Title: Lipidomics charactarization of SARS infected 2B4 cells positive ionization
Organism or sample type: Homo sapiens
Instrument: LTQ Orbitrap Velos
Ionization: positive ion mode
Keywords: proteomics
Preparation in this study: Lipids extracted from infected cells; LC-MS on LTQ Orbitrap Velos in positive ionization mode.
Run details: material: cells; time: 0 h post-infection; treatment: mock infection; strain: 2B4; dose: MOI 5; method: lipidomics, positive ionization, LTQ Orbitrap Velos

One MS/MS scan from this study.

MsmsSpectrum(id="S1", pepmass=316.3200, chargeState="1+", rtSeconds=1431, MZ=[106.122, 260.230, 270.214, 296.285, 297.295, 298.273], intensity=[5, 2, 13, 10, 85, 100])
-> Tentative composition C19H42NO2+. A better scan would help confirm this.
